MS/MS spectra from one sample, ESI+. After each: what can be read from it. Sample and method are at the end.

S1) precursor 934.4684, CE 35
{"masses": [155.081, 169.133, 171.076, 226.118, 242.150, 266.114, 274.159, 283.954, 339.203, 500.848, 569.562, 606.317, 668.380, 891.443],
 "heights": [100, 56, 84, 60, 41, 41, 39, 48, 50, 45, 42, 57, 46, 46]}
Small ions: 171.076 C7H11N2O3+, 169.133 C9H17N2O+, 155.081 C7H11N2O2+. No formula scored well. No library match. RT 95 s.

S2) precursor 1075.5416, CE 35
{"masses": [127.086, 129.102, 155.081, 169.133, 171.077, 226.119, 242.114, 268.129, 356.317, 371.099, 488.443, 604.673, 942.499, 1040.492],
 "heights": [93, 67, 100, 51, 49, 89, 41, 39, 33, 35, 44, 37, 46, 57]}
Small ions: 171.077 C7H11N2O3+, 169.133 C9H17N2O+, 155.081 C7H11N2O2+, 129.102 C6H13N2O+, 127.086 C6H11N2O+. No formula scored well. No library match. RT 96 s.

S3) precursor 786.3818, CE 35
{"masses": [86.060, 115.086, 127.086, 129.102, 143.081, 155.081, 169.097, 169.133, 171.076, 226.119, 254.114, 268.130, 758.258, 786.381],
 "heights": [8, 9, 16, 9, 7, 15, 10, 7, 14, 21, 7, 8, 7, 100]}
Small ions: 171.076 C7H11N2O3+, 169.133 C9H17N2O+, 155.081 C7H11N2O2+, 143.081 C6H11N2O2+, 129.102 C6H13N2O+, 127.086 C6H11N2O+, 115.086 C5H11N2O+, 86.060 C4H8NO+. No formula scored well. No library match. RT 96 s.

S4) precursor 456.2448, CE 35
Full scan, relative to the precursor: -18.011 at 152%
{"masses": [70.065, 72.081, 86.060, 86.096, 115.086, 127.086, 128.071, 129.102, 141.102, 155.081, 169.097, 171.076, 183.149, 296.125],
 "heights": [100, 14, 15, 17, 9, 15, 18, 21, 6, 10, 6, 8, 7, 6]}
Small ions: 171.076 C7H11N2O3+, 169.097 C8H13N2O2+, 155.081 C7H11N2O2+, 141.102 C7H13N2O+, 129.102 C6H13N2O+, 128.071 C6H10NO2+, 127.086 C6H11N2O+, 115.086 C5H11N2O+, 86.096 C5H12N+, 86.060 C4H8NO+, 72.081 C4H10N+, 70.065 C4H8N+. Often a marker: 86.096 (leucine or isoleucine immonium), 70.065 (proline immonium); isomers are possible. Tentative formulas, best first: C20H34N5O7+ 0.18. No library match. RT 99 s.

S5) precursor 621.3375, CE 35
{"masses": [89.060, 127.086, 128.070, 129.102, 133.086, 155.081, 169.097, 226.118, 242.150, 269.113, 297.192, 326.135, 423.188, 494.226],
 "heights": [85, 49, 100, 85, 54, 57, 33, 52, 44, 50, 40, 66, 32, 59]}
Small ions: 169.097 C8H13N2O2+, 155.081 C7H11N2O2+, 129.102 C6H13N2O+, 128.070 C6H10NO2+, 127.086 C6H11N2O+, 89.060 C4H9O2+. Often a marker: 89.060 (polyethylene glycol unit); isomers are possible. No formula scored well. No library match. The spectrum may be mixed. RT 99 s.

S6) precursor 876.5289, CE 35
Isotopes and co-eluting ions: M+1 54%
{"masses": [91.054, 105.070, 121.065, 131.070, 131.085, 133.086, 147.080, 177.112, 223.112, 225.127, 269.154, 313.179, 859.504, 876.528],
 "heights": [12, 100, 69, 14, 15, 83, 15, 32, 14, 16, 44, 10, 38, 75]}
Ion C44H78NO16+, likely [M+NH4]+ of C44H74O16; structure open. Estimated probability 0.70. RT 107 s.
Peak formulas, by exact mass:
- 876.528 = precursor
- 859.504 = C44H75O16+ loss of NH3
- 313.179 = C20H25O3+
- 269.154 = C18H21O2+
- 225.127 = C16H17O+
- 223.112 = C16H15O+
- 177.112 = C8H17O4+
- 147.080 = C10H11O+
- 131.085 = C10H11+
- 131.070 = C6H11O3+
- 121.065 = C8H9O+
- 105.070 = C8H9+
- 91.054 = C7H7+
Candidates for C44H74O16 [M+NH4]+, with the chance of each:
- OCCOCCOCCOCCOCCOCCOCCOCCOCCOCCOCCOCCOCCOCCOCCOc1ccc(CCc2ccccc2)cc1 (in silico) 0.06
- CC(c1ccccc1)c1ccc(OCCOCCOCCOCCOCCOCCOCCOCCOCCOCCOCCOCCOCCOCCOCCO)cc1 (in silico) 0.04
- none of these 0.90

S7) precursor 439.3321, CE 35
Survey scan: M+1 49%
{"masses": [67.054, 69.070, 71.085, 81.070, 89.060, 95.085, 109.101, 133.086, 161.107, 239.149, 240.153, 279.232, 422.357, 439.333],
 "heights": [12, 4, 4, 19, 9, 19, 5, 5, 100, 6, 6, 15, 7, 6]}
Tentative composition C28H43N2O2+. Estimated probability 0.50. RT 114 s.
Peak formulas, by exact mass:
- 439.333 = precursor
- 279.232 = C18H31O2+
- 161.107 = C10H13N2+
- 109.101 = C8H13+
- 95.085 = C7H11+
- 81.070 = C6H9+
- 71.085 = C5H11+
- 69.070 = C5H9+
- 67.054 = C5H7+

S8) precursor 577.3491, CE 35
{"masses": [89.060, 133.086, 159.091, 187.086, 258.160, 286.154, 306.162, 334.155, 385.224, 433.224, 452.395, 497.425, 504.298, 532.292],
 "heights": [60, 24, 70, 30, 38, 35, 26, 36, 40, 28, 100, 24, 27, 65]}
Losses from the precursor: C2H7N to 532.292. Small ions: 159.091 C10H11N2+, 89.060 C4H9O2+. Often a marker: 159.091 (tryptophan immonium), 89.060 (polyethylene glycol unit); isomers are possible. No formula scored well. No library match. The spectrum may be mixed. RT 118 s.

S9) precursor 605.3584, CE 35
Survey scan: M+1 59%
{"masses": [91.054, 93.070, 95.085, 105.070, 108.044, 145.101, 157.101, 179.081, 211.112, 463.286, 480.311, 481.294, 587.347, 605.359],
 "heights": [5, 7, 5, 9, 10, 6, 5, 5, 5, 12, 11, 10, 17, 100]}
Tentative composition C36H49N2O6+. Estimated probability 0.80. RT 118 s.
Peak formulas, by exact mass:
- 605.359 = precursor
- 587.347 = C36H47N2O5+ loss of H2O
- 481.294 = C30H41O5+
- 480.311 = C30H42NO4+
- 211.112 = C15H15O+
- 179.081 = C9H11N2O2+
- 157.101 = C12H13+
- 145.101 = C11H13+
- 108.044 = C6H6NO+
- 105.070 = C8H9+
- 95.085 = C7H11+
- 93.070 = C7H9+
- 91.054 = C7H7+

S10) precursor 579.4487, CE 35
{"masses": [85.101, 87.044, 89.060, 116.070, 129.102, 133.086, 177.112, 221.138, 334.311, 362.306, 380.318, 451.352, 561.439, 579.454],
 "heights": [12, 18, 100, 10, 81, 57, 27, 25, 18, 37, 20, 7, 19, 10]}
Tentative formulas, best first: C30H64N2O6P+ 0.76. The first would be C30H63N2O6P as [M+H]+. Under C30H64N2O6P+: assigned ions: 561.439 C30H62N2O5P+, 129.102 C6H13N2O+, 116.070 C5H10NO2+, 87.044 C4H7O2+, 85.101 C6H13+. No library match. The spectrum may be mixed. RT 128 s.

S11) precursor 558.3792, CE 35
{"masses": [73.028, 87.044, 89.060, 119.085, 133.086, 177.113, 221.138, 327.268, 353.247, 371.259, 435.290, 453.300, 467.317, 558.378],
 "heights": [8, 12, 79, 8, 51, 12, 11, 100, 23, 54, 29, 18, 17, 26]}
Small ions: 119.085 C9H11+, 89.060 C4H9O2+, 87.044 C4H7O2+, 73.028 C3H5O2+. Often a marker: 89.060 (polyethylene glycol unit); isomers are possible. No formula scored well. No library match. The spectrum may be mixed. RT 131 s.

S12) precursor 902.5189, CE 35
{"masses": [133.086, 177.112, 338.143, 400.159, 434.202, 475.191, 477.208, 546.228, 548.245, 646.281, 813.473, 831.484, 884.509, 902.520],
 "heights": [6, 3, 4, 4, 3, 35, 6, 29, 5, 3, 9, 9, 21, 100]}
Losses from the precursor: H2O to 884.509. No formula scored well. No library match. The spectrum may be mixed. RT 131 s.

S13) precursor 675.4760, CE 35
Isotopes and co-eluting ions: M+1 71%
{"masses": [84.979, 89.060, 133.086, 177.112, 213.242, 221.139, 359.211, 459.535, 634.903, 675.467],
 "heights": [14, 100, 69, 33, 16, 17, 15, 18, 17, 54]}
Small ions: 89.060 C4H9O2+. Often a marker: 89.060 (polyethylene glycol unit); isomers are possible. No formula scored well. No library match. RT 133 s.

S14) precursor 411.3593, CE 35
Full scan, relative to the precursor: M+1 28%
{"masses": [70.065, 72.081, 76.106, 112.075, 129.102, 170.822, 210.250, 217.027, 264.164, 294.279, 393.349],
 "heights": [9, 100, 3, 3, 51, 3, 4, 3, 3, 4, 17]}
Losses from the precursor: H2O to 393.349. Tentative formulas, best first: C24H47N2O3+ 0.85. The first would be C24H46N2O3 as [M+H]+. Under C24H47N2O3+: main product ions: 393.349 C24H45N2O2+, 294.279 C19H36NO+, 129.102 C6H13N2O+, 72.081 C4H10N+, 70.065 C4H8N+. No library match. RT 134 s.

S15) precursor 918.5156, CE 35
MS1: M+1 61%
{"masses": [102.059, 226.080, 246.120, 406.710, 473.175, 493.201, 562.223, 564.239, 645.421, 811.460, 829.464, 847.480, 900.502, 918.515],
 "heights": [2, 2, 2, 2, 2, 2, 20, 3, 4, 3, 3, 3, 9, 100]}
[M+Na]+ of C43H73N7O13; a weak lead is Verucopeptin, CCC(C)CC(C)CC(C)C=C(C)C1OC(O)(C(C)(O)C(=O)NC2C(=O)N3NCCCC3C(=O)N(O)CC(=O)N(C)CC(=O)NCC(=O)N(C)CC(=O)OC2C(C)C)CCC1OC or something close to it. This scan alone may not settle the call. Estimated probability 0.51. RT 135 s.
Peak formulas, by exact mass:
- 918.515 = precursor
- 900.502 = C43H71N7NaO12+ loss of H2O
- 829.464 = C40H66N6NaO11+ loss of C3H7NO2
- 811.460 = C42H63N6O10+
Candidates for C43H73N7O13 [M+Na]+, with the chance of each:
- Verucopeptin, CCC(C)CC(C)CC(C)C=C(C)C1OC(O)(C(C)(O)C(=O)NC2C(=O)N3NCCCC3C(=O)N(O)CC(=O)N(C)CC(=O)NCC(=O)N(C)CC(=O)OC2C(C)C)CCC1OC 0.30
- CCC(C)CC(C)CC(C)C=C(C)C(O)C(CCC(=O)C(C)(O)C(=O)N1C(=O)CN(C)C(=O)CNC(=O)CN(C)C(=O)CN(O)C(=O)C2CCCNN2C(=O)C1C(O)C(C)C)OC 0.05
- none of these 0.65

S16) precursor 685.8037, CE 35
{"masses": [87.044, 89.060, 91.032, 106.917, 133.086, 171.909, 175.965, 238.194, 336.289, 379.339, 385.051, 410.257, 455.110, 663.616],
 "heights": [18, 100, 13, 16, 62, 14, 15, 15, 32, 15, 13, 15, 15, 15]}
Small ions: 89.060 C4H9O2+, 87.044 C4H7O2+. Often a marker: 89.060 (polyethylene glycol unit); isomers are possible. No formula scored well. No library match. The spectrum may be mixed. RT 135 s.

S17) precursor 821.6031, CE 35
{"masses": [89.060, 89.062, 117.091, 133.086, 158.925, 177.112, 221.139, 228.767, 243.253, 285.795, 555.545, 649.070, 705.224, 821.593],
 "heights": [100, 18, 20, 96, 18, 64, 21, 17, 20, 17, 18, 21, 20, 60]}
Small ions: 117.091 C6H13O2+, 89.060 C4H9O2+. Often a marker: 89.060 (polyethylene glycol unit); isomers are possible. No formula scored well. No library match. RT 135 s.

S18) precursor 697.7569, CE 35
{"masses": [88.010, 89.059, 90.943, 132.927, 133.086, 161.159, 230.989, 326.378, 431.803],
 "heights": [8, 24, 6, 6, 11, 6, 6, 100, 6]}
Small ions: 89.059 C4H9O2+. Often a marker: 89.059 (polyethylene glycol unit); isomers are possible. No formula scored well. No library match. RT 136 s.

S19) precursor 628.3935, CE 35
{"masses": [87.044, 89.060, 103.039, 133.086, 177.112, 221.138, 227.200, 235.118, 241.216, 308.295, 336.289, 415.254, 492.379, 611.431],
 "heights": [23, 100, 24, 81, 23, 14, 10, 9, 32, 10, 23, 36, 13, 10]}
Small ions: 103.039 C4H7O3+, 89.060 C4H9O2+, 87.044 C4H7O2+. Often a marker: 89.060 (polyethylene glycol unit); isomers are possible. No formula scored well. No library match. The spectrum may be mixed. RT 137 s.

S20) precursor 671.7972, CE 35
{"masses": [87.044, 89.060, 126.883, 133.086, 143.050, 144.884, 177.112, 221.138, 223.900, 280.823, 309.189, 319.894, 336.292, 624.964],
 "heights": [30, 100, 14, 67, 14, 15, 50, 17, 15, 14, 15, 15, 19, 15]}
Small ions: 89.060 C4H9O2+, 87.044 C4H7O2+. Often a marker: 89.060 (polyethylene glycol unit); isomers are possible. No formula scored well. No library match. RT 139 s.

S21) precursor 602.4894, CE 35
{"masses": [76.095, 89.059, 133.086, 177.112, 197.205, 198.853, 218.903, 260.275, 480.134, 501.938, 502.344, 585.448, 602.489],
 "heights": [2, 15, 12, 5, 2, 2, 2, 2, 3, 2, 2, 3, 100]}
Small ions: 89.059 C4H9O2+. Often a marker: 89.059 (polyethylene glycol unit); isomers are possible. No formula scored well. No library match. The spectrum may be mixed. RT 140 s.

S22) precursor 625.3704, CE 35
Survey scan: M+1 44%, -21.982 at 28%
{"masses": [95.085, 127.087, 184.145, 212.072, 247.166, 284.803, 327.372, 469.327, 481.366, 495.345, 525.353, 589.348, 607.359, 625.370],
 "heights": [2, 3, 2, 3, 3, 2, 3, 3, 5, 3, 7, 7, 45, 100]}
Tentative composition C35H54NaO8+. Estimated probability 0.72. RT 141 s.
Peak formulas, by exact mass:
- 625.370 = precursor
- 607.359 = C35H52NaO7+ loss of H2O
- 525.353 = C31H50NaO5+
- 469.327 = C28H46NaO4+
- 247.166 = C14H24NaO2+
- 95.085 = C7H11+

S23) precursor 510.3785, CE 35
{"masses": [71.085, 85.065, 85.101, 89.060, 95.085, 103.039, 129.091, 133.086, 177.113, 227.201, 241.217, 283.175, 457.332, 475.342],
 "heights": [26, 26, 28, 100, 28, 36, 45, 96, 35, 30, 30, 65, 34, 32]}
Losses from the precursor: H2O + NH3 to 475.342. Small ions: 129.091 C7H13O2+, 103.039 C4H7O3+, 95.085 C7H11+, 89.060 C4H9O2+, 85.101 C6H13+, 85.065 C5H9O+, 71.085 C5H11+. Often a marker: 89.060 (polyethylene glycol unit); isomers are possible. No formula scored well. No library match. The spectrum may be mixed. RT 141 s.

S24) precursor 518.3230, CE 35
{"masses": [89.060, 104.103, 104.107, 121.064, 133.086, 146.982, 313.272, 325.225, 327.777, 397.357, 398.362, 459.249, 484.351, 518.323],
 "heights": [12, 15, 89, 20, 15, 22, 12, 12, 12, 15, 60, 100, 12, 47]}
A weak lead: LPC 16:0, C24H50NO7P, [M+Na]+. Estimated probability 0.57. The spectrum may be mixed. RT 145 s.
Peak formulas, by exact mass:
- 518.323 = precursor
- 459.249 = C21H41NaO7P+ loss of C3H9N
- 146.982 = C2H5NaO4P+
- 121.064 = C8H9O+
- 104.107 = C5H14NO+

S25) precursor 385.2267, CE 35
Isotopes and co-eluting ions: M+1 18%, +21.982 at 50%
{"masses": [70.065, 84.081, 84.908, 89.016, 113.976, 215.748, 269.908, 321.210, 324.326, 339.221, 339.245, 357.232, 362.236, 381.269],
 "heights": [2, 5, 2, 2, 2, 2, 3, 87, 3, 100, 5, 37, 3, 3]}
Tentative composition C16H34NO9+. What was isolated is the M+1 isotope of that ion. RT 150 s.

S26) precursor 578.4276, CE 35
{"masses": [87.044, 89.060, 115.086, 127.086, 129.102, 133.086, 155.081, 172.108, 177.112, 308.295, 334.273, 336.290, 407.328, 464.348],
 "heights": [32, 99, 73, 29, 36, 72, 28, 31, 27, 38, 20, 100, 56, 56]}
Small ions: 172.108 C7H14N3O2+, 155.081 C7H11N2O2+, 129.102 C6H13N2O+, 127.086 C6H11N2O+, 115.086 C5H11N2O+, 89.060 C4H9O2+, 87.044 C4H7O2+. Often a marker: 89.060 (polyethylene glycol unit); isomers are possible. No formula scored well. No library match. The spectrum may be mixed. RT 153 s.

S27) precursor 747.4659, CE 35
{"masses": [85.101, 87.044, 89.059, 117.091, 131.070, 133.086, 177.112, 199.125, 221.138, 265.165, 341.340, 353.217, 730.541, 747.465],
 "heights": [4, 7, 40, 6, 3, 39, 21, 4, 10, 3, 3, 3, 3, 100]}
Likely Nigericin, COC1CC(CC2CCC(C)C(C(C)C(=O)O)O2)OC2(OC(C)(C3CCC(C)(C4OC(C5OC(O)(CO)C(C)CC5C)CC4C)O3)CC2C)C1C or a close isomer (C40H68O11, [M+Na]+). This ion alone may not settle the call. Estimated probability 0.82. The spectrum may be mixed. RT 154 s.
Peak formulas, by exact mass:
- 747.465 = precursor
- 353.217 = C16H33O8+
- 341.340 = C22H45O2+
- 265.165 = C12H25O6+
- 131.070 = C6H11O3+
- 117.091 = C6H13O2+
- 87.044 = C4H7O2+
- 85.101 = C6H13+

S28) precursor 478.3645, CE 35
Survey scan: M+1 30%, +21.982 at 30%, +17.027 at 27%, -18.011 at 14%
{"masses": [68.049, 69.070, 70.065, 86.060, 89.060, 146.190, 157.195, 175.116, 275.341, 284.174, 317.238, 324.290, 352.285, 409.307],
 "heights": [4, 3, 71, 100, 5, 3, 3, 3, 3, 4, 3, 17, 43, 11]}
Tentative formulas, best first: C27H48N3O4+ 0.76. The first would be C27H47N3O4 as [M+H]+. Under C27H48N3O4+: fragment formulas: 409.307 C23H41N2O4+, 352.285 C21H38NO3+, 324.290 C20H38NO2+, 86.060 C4H8NO+, 70.065 C4H8N+, 68.049 C4H6N+. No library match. RT 156 s.

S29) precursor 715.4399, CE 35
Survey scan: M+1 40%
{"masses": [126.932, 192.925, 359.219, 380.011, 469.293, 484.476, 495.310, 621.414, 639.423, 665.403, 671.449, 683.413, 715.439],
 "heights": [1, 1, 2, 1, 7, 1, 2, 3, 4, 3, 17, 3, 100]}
Tentatively COC1CC(CC2CCC(C)C(C(C)C(=O)O)O2)OC2(OC(C)(C3CCC(C)(C4OC(C5OC(=O)C(C)CC5C)CC4C)O3)CC2C)C1C (C39H64O10, [M+Na]+). Estimated probability 0.59. RT 157 s.
Peak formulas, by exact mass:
- 715.439 = precursor
- 683.413 = C38H60NaO9+ loss of CH4O
- 671.449 = C38H64NaO8+ loss of CO2
- 359.219 = C20H32NaO4+
Candidates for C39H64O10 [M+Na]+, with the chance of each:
- COC1CC(CC2CCC(C)C(C(C)C(=O)O)O2)OC2(OC(C)(C3CCC(C)(C4OC(C5OC(=O)C(C)CC5C)CC4C)O3)CC2C)C1C 0.59
- none of these 0.41

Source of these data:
Organism: Homo sapiens
Acquired on: Obitrap ID-X Tribrid
Clinical group: deceased body donor
Material: tibial bone
Time: 834 days post-mortem
Decomposition stage: Skeletonised
Method: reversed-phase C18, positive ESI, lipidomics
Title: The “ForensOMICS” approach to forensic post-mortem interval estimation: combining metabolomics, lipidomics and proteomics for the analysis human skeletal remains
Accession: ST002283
